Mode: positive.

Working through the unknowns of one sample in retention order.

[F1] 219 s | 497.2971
89.0605	18 (C4H9O2+)
125.0984	7
133.0860	20
215.1277	100 (C11H19O4+)
216.1298	9
259.1579	7
479.2838	26 (C23H43O10+ (loss of H2O))
480.2861	12
494.2740	6
495.2721	14
Result: Ion C23H45O11+, likely [M+H]+ of C23H44O11; structure open. A better scan would help confirm this.

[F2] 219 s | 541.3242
133.0842	9
197.1153	8
215.1278	100 (C11H19O4+)
216.1316	19
241.1459	7
259.1555	11
303.1779	15
435.2603	8
523.3108	18 (C25H47O11+ (loss of H2O))
524.3144	13
Result: Ion formula probably C25H49O12+. A better scan would help confirm this.

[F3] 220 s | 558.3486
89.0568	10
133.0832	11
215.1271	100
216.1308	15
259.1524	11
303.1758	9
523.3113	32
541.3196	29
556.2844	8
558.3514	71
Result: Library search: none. No formula scored well. Neutral losses: NH3 to 541.3196, H2O + NH3 to 523.3113.

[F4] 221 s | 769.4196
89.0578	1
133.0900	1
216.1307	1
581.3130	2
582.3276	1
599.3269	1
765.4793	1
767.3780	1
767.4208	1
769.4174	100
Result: Ion formula probably C34H66NaO17+. This ion alone may not settle the call.

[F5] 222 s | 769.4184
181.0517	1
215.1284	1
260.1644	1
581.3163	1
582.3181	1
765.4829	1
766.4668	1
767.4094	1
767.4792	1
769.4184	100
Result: Ion formula probably C34H66NaO17+. This ion alone may not settle the call.

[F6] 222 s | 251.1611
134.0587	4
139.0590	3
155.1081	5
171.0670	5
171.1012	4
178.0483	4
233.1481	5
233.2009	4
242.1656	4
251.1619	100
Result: Ion formula probably C13H24NaO3+. A better scan would help confirm this.

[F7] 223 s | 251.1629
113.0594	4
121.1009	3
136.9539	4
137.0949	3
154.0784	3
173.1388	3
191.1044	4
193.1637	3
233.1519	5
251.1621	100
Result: Ion formula probably C13H24NaO3+. A better scan would help confirm this.

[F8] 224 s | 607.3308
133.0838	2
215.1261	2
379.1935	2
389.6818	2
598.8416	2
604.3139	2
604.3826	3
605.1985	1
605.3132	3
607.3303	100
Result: Ion formula C27H52NaO13+; adduct and structure open. This ion alone may not settle the call.

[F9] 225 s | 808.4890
89.0610	17
133.0862	26
145.0851	12 (C7H13O3+)
215.1283	91 (C11H19O4+)
259.1499	16
303.1802	22 (C15H27O6+)
791.4629	27 (C36H71O18+ (loss of NH3))
792.4662	21
805.3365	14
808.4909	100 (C36H74NO18+ (precursor))
Result: Ion formula probably C36H74NO18+.

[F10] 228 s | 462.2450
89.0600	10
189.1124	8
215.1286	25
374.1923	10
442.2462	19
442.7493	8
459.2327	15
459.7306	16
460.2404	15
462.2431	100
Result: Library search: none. No formula scored well. Fragments with one fitting formula: 89.0600 C4H9O2+.

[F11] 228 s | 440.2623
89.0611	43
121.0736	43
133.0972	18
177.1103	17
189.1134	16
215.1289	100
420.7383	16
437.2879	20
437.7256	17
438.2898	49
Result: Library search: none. No formula scored well.

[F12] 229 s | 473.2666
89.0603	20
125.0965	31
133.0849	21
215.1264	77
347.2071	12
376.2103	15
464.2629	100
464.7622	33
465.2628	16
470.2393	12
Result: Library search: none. No formula scored well. Fragments with one fitting formula: 125.0965 C8H13O+, 89.0603 C4H9O2+.

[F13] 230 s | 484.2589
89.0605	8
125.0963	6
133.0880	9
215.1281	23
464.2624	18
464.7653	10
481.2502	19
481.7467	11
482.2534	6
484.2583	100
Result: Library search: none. No formula scored well. Fragments with one fitting formula: 125.0963 C8H13O+.

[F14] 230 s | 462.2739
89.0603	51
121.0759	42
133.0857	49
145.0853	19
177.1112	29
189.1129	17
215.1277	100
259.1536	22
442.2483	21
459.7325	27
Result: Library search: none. No formula scored well. Fragments with one fitting formula: 121.0759 C7H9N2+, 89.0603 C4H9O2+.

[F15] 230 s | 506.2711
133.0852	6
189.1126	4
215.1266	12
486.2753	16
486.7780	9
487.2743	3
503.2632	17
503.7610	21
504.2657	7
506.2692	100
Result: Ion formula probably C25H41NNaO8+. This ion alone may not settle the call.

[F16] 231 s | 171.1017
79.0557	11
85.0645	14 (C5H9O+ (loss of C4H6O2))
99.0446	36 (C5H7O2+ (loss of C4H8O))
101.0234	48 (C4H5O3+ (loss of C5H10))
107.0859	27 (C8H11+ (loss of CH2O2 + H2O))
111.0439	14 (C6H7O2+ (loss of C3H8O))
115.0381	10 (C5H7O3+ (loss of C4H8))
135.0822	11
153.0888	11
171.1000	100 (C9H15O3+ (precursor))
Result: Ion C9H15O3+, likely [M+H]+ of C9H14O3; structure open. A better scan would help confirm this.
Chance of each structure for C9H14O3 [M+H]+: 0.10 4-methoxy-2-propyl-2,3-dihydropyran-6-one, CCCC1CC(OC)=CC(=O)O1; 0.90 none of these

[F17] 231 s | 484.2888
89.0605	38 (C4H9O2+)
121.0768	18
133.0867	37
177.1127	21 (C8H17O4+)
215.1282	100 (C11H19O4+)
259.1566	15 (C16H21NO2+•)
303.1811	16 (C15H27O6+ (loss of C10H15NO2))
347.2060	11 (C17H31O7+ (loss of C8H11NO))
481.2506	14
481.7502	17
Result: Ion formula probably C25H42NO8+. A better scan would help confirm this.

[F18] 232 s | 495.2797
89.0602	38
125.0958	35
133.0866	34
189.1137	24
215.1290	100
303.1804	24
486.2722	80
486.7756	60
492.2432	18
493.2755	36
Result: Ion formula probably C23H43O11+. A better scan would help confirm this.

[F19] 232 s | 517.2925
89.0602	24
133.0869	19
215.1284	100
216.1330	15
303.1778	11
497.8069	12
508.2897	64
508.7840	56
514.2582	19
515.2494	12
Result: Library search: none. No formula scored well. Fragments with one fitting formula: 89.0602 C4H9O2+.

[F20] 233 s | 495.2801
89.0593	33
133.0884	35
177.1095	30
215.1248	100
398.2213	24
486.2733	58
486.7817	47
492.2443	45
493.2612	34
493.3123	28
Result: Ion formula probably C23H43O11+. A better scan would help confirm this. Much of the strong signal is not assigned to this ion.

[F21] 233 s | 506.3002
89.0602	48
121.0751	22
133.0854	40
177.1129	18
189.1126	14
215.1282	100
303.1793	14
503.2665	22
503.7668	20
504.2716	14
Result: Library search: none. No formula scored well. Fragments with one fitting formula: 121.0751 C7H9N2+, 89.0602 C4H9O2+.

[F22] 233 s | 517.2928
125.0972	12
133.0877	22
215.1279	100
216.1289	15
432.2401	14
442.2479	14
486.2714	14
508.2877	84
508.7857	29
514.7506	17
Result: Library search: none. No formula scored well.

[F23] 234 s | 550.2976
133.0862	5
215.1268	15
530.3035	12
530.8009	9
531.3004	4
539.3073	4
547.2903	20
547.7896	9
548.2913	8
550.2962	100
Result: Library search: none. No formula scored well.

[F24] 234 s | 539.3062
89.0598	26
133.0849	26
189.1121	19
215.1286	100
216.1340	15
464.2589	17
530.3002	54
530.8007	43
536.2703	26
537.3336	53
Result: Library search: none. No formula scored well. Fragments with one fitting formula: 89.0598 C4H9O2+.

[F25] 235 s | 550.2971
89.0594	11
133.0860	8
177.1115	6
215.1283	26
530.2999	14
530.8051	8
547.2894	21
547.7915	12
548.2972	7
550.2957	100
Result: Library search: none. No formula scored well. Fragments with one fitting formula: 89.0594 C4H9O2+.

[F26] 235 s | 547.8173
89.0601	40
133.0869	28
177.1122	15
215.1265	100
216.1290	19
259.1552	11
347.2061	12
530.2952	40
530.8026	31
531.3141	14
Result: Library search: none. No formula scored well. Fragments with one fitting formula: 89.0601 C4H9O2+.

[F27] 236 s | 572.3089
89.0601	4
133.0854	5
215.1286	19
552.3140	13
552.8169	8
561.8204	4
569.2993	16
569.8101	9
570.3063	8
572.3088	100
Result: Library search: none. No formula scored well. Fragments with one fitting formula: 89.0601 C4H9O2+.

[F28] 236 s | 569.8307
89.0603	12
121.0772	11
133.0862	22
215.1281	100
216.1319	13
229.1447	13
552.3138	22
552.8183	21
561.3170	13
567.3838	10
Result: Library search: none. No formula scored well. Fragments with one fitting formula: 89.0603 C4H9O2+.

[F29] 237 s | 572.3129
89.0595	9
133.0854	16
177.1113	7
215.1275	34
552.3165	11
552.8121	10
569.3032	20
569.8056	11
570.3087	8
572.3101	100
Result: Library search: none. No formula scored well. Fragments with one fitting formula: 89.0595 C4H9O2+.

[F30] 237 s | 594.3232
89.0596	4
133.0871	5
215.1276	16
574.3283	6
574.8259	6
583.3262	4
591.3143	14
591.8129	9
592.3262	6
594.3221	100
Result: Ion formula probably C24H49N3NaO12+. This ion alone may not settle the call.

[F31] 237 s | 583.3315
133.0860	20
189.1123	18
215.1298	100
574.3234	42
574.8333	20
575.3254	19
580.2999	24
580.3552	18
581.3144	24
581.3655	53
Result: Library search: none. No formula scored well.

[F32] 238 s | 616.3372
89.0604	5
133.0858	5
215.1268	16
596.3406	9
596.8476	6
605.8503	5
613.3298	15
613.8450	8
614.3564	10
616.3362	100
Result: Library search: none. No formula scored well.

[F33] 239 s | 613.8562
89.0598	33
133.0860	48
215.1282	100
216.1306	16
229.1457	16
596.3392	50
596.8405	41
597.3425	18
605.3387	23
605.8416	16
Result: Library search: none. No formula scored well. Fragments with one fitting formula: 89.0598 C4H9O2+.

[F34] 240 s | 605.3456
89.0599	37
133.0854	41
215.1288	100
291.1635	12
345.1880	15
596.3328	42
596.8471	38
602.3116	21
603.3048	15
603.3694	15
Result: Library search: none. No formula scored well. Fragments with one fitting formula: 89.0599 C4H9O2+.
